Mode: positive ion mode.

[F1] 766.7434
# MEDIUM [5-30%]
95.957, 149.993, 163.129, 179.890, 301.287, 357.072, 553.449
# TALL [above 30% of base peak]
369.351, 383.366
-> Best ion formula, uncertain: C52H96NO2+.
Peak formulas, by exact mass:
- 301.287 C22H37+
- 369.351 C27H45+
- 383.366 C28H47+
Candidates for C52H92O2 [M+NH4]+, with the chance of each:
- CCCCCCCCCCCCCCCCCCCCCC(=O)OC1CCC2(C)C(CCC3(C)C2CCC2=C4CC(C)(C)CCC4(C)CCC23C)C1(C)C (0.09)
- CCCCCCCCCCCCCCCCCCCCCCCC(=O)OC1CCC2(C)C(=CCC3C2CCC2(C)C(C(C)C=CC(C)C(C)C)CCC32)C1 (0.05)
- CCCCCCCCCCCCCCCCCCCCCC(=O)OC1CCC2(C)C(CCC3(C)C2CC=C2C4CC(C)(C)CCC4(C)CCC23C)C1(C)C (0.03)
- not listed (0.83)

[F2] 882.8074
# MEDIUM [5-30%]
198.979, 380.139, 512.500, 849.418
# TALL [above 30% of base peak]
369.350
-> Tentatively the lipid CE 34:6 (C61H100O2, [M+NH4]+).
Peak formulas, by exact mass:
- 369.350 C27H45+

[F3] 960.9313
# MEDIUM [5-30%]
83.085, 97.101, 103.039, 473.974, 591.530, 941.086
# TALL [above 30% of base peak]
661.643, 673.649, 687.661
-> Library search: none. No formula scored well.

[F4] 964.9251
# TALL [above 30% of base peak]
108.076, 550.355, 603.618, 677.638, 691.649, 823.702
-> Best ion formula, uncertain: C61H122NO6+.

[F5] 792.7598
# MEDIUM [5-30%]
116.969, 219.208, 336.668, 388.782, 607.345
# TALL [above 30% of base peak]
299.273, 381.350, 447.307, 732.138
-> Best ion formula, uncertain: C54H98NO2+. Much of the strong signal is not assigned to this ion.

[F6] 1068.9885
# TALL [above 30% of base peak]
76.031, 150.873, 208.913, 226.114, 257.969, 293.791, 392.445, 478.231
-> Best ion formula, uncertain: C69H130NO6+. Much of the strong signal is not assigned to this ion.

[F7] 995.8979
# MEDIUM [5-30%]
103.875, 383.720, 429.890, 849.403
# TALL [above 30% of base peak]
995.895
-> Ion formula C63H120NaO6+; adduct and structure open. This ion alone may not settle the call.

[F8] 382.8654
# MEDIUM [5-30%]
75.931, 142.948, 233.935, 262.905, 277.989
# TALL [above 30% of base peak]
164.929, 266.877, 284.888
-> Likely inorganic or metal-containing ion.

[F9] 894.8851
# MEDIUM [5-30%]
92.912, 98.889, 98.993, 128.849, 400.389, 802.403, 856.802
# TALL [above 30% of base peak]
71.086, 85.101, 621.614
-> Best ion formula, uncertain: C57H116NO5+.
Peak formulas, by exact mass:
- 71.086 C5H11+
- 85.101 C6H13+
- 621.614 C41H81O3+

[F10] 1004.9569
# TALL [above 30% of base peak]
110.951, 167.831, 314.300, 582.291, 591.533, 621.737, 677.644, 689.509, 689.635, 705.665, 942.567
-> Best ion formula, uncertain: C64H126NO6+.

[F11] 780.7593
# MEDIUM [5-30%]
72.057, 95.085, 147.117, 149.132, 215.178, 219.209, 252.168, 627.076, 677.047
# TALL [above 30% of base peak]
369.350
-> Ion formula C53H98NO2+; adduct and structure open. Class: Steroids and steroid derivatives.
Peak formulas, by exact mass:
- 95.085 C7H11+
- 147.117 C11H15+
- 149.132 C11H17+
- 215.178 C16H23+
- 369.350 C27H45+

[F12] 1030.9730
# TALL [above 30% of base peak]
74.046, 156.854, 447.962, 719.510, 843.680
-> Best ion formula, uncertain: C66H128NO6+. Much of the strong signal is not assigned to this ion.

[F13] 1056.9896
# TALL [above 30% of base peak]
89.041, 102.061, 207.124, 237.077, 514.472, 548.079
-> Best ion formula, uncertain: C68H130NO6+.

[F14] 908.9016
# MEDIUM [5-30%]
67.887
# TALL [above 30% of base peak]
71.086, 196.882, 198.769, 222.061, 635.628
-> Best ion formula, uncertain: C58H118NO5+.

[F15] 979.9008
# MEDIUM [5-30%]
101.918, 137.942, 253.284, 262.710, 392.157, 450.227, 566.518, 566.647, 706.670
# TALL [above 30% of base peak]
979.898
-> Ion formula C63H120NaO5+; adduct and structure open. This ion alone may not settle the call.

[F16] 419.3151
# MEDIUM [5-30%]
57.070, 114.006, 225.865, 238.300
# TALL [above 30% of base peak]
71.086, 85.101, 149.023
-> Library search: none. Ranked ion formulas (unconfirmed): C26H43O4+, score 0.84. If right, neutral C26H42O4, [M+H]+. Under C26H43O4+: fragment formulas: 149.023 C8H5O3+, 85.101 C6H13+, 71.086 C5H11+, 57.070 C4H9+.

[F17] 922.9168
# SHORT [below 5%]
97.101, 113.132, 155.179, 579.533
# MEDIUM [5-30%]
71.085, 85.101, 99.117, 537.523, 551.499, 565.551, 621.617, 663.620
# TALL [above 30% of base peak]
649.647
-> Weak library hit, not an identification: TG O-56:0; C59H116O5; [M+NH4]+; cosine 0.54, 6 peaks. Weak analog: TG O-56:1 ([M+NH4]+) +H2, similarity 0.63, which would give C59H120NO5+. No formula scored well.

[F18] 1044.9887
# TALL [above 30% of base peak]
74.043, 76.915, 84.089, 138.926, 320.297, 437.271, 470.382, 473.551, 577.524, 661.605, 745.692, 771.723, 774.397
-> Ion formula C67H130NO6+; adduct and structure open.

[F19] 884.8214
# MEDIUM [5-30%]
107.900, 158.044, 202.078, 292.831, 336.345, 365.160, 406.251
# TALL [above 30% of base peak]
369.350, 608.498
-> Tentatively the lipid CE 34:5 (C61H102O2, [M+NH4]+). Much of the strong signal is not assigned to this ion.

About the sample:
Organism: Homo sapiens
MS platform: Thermo Q Exactive Orbitrap
Strain: CWR22res
Material: prostate cancer cells
Extract: butanol-methanol 1:1
Genotype: THEM6 overexpression
Run details: condition: CWR22res_T6_OE; chromatography: Reversed phase; Acquity CSH C18 (100 x 2.1mm, 1.7um)
Title: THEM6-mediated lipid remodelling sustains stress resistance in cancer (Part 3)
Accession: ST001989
